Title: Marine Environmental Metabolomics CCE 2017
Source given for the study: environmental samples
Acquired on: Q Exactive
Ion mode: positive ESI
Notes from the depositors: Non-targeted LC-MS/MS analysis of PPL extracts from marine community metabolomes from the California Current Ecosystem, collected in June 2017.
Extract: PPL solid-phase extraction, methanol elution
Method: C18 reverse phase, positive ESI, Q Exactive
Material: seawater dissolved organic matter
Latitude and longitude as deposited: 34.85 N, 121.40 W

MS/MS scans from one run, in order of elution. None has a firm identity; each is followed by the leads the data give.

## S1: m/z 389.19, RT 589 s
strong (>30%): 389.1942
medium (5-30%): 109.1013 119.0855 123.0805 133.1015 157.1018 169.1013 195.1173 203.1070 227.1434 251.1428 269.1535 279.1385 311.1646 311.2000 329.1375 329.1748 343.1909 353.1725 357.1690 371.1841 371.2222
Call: By mass alone: 169.1013 C13H13+, 133.1015 C10H13+, 123.0805 C8H11O+, 119.0855 C9H11+, 109.1013 C8H13+. No formula scored well. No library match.

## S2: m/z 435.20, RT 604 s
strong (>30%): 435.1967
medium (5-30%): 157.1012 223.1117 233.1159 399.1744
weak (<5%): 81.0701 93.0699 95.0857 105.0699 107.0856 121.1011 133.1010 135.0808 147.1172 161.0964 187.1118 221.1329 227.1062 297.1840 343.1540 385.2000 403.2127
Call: By mass alone: 147.1172 C11H15+, 135.0808 C9H11O+, 133.1010 C10H13+, 121.1011 C9H13+, 107.0856 C8H11+, 105.0699 C8H9+, 95.0857 C7H11+, 93.0699 C7H9+, 81.0701 C6H9+. No formula scored well. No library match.

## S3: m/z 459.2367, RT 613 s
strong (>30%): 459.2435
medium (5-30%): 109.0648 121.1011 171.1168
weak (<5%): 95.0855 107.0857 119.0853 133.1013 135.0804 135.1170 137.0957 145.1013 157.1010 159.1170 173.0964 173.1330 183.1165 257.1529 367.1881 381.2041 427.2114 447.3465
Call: By mass alone: 173.1330 C13H17+, 171.1168 C13H15+, 159.1170 C12H15+, 145.1013 C11H13+, 135.1170 C10H15+, 135.0804 C9H11O+, 133.1013 C10H13+, 121.1011 C9H13+, 119.0853 C9H11+, 109.0648 C7H9O+, 107.0857 C8H11+, 95.0855 C7H11+. No formula scored well. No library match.

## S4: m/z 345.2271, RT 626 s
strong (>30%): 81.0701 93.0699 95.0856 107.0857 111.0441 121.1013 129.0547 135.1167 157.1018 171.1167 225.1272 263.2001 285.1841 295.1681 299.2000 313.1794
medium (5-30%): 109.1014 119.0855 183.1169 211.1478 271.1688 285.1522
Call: By mass alone: 135.1167 C10H15+, 129.0547 C6H9O3+, 121.1013 C9H13+, 119.0855 C9H11+, 111.0441 C6H7O2+, 109.1014 C8H13+, 107.0857 C8H11+, 95.0856 C7H11+, 93.0699 C7H9+, 81.0701 C6H9+. No formula scored well. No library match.

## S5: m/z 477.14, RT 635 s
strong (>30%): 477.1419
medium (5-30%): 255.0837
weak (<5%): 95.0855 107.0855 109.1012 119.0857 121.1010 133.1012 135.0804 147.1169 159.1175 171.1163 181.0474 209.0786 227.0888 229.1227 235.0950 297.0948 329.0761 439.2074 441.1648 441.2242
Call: By mass alone: 133.1012 C10H13+. No formula scored well. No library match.

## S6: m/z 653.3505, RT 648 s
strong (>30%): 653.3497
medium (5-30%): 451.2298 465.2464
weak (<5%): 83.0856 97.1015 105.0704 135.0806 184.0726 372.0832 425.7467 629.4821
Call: By mass alone: 135.0806 C9H11O+, 105.0704 C8H9+, 97.1015 C7H13+, 83.0856 C6H11+. No formula scored well. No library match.

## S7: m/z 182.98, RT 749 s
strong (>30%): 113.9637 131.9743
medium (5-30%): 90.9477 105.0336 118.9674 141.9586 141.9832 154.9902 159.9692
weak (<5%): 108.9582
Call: Reads as inorganic or metal-containing ion.

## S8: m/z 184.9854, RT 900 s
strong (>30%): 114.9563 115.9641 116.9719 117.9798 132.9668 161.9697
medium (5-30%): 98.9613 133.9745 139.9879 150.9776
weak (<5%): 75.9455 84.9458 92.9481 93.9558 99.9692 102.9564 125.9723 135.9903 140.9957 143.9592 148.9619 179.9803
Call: Reads as inorganic or metal-containing ion.
